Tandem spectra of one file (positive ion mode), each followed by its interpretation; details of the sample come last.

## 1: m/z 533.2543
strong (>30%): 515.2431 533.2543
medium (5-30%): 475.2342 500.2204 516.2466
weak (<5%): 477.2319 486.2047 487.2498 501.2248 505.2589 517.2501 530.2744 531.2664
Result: Likely formula C33H32N4O3 ([M+H]+, ion C33H33N4O3+). This scan alone may not settle the call. Eluted at 15.2 min.
Assigned peaks: 475.2342 C32H31N2O2+; 487.2498 C32H31N4O+; 500.2204 C32H28N4O2+•; 501.2248 C32H29N4O2+; 505.2589 C32H33N4O2+; 515.2431 C33H31N4O2+; 533.2543 precursor

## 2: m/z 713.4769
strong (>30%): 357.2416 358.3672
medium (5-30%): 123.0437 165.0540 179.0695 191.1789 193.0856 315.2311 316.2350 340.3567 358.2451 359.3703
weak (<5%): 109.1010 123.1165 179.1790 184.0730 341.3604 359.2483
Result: The ion at 357.2416 would be the monomer if this is a proton-bound dimer. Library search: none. Tentative formulas, best first: C34H69N2O13+ (score 0.09, explains 92%). Eluted at 15.3 min.

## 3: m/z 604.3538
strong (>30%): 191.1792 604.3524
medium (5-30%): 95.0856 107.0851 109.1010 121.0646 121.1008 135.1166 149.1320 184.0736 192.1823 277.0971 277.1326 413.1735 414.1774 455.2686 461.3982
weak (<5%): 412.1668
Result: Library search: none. No confident formula. Small ions: 149.1320 C11H17+, 135.1166 C10H15+, 121.1008 C9H13+, 121.0646 C8H9O+, 109.1010 C8H13+, 107.0851 C8H11+, 95.0856 C7H11+. Eluted at 15.2 min.

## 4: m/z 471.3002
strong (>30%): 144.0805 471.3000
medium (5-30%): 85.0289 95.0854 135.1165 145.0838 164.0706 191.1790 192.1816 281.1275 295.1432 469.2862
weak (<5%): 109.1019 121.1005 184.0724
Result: Tentatively CC1=CCCC2C1(C)CCC(C)C2(C)CC1=CC(=O)C(NCCc2c[nH]c3ccccc23)=CC1=O or a related isomer (C31H38N2O2, [M+H]+). Likely class: Prenol lipids. Eluted at 15.1 min.
Assigned peaks: 85.0289 C4H5O2+; 95.0854 C7H11+; 121.1005 C9H13+; 135.1165 C10H15+; 144.0805 C10H10N+; 164.0706 C9H10NO2+; 281.1275 C17H17N2O2+; 295.1432 C18H19N2O2+; 471.3000 precursor
Ranked candidates for C31H38N2O2 [M+H]+: CC1=CCCC2C1(C)CCC(C)C2(C)CC1=CC(=O)C(NCCc2c[nH]c3ccccc23)=CC1=O: 20%; CC1=CCCC2C1(C)CCC(C)C2(C)CC1=CC(=O)C=C(NCCc2c[nH]c3ccccc23)C1=O: 17%; other: 63%

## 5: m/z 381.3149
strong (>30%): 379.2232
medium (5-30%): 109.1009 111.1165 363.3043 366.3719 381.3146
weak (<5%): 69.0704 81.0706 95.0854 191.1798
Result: Tentative composition C27H41O+. This scan alone may not settle the call. Some main peaks are unassigned, so the spectrum may be mixed. Eluted at 15.2 min.

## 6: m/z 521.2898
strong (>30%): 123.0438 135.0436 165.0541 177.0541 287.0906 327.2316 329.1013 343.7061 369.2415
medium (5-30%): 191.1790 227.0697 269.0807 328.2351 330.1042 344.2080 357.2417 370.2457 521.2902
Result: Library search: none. No confident formula. Small ions: 123.0438 C7H7O2+. Eluted at 15.3 min.

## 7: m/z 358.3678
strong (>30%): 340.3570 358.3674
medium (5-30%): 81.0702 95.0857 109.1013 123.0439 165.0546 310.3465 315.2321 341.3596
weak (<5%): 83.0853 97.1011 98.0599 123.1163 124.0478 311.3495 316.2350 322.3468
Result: Likely formula C22H47NO2 ([M+H]+, ion C22H48NO2+). Eluted at 15.2 min.
Assigned peaks: 81.0702 C6H9+; 83.0853 C6H11+; 95.0857 C7H11+; 97.1011 C7H13+; 109.1013 C8H13+; 123.1163 C9H15+; 310.3465 C21H44N+; 322.3468 C22H44N+; 340.3570 C22H46NO+; 358.3674 precursor

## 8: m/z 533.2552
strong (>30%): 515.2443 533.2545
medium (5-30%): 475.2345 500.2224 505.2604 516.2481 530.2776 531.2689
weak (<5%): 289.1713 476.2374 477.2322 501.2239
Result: Likely formula C33H32N4O3 ([M+H]+, ion C33H33N4O3+). This scan alone may not settle the call. Eluted at 15.2 min.
Assigned peaks: 475.2345 C32H31N2O2+; 505.2604 C32H33N4O2+; 515.2443 C33H31N4O2+; 533.2545 precursor

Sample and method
Source: Smenospongia (sponge)
Study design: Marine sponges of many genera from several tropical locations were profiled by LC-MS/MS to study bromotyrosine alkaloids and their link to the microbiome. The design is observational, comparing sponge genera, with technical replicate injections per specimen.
Sample metadata: setting: Florida Keys; extract: dichloromethane-methanol (1:1); method: C18 reversed phase, positive ESI, Bruker ImpactII Qq-TOF; material: frozen sponge tissue
Data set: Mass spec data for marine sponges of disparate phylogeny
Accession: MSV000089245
